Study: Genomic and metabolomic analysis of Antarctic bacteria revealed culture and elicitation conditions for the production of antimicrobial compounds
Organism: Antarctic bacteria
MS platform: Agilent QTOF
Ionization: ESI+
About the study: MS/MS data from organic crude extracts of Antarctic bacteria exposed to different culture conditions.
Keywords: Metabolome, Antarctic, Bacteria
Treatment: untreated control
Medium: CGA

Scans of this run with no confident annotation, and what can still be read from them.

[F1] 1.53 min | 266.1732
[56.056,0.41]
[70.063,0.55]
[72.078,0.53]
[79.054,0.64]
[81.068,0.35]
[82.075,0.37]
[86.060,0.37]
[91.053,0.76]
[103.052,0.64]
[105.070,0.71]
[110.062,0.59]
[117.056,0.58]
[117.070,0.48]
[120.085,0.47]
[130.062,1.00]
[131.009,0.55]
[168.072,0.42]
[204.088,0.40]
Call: Ion C15H24NO3+, likely [M+H]+ of C15H23NO3; structure open. Some main peaks are unassigned, so the spectrum may be mixed.

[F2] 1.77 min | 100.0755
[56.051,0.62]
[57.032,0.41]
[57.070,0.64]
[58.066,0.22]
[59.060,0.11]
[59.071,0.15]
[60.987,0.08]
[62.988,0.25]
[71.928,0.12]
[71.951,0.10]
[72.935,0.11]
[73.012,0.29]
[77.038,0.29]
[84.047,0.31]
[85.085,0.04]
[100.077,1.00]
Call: Ion C5H10NO+, likely [M+H]+ of C5H9NO; structure open.

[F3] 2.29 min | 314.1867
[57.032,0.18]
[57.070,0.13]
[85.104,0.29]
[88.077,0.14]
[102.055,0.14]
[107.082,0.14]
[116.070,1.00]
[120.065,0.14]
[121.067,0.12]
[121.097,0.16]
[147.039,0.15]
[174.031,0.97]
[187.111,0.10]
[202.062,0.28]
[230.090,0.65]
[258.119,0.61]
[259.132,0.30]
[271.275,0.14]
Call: Small ions: 120.065 C4H10NO3+, 116.070 C5H10NO2+, 102.055 C4H8NO2+, 88.077 C4H10NO+, 57.070 C4H9+, 57.032 C3H5O+. Candidate ion formulas, none certain: C18H24N3O2+, score 0.09. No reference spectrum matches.

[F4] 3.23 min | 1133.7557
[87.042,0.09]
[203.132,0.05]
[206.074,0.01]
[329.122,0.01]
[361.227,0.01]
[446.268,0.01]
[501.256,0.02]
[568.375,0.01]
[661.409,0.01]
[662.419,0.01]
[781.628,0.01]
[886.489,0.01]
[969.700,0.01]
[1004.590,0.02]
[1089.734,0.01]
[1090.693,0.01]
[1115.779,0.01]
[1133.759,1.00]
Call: Small ions: 87.042 C4H7O2+. No formula scored well. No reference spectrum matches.
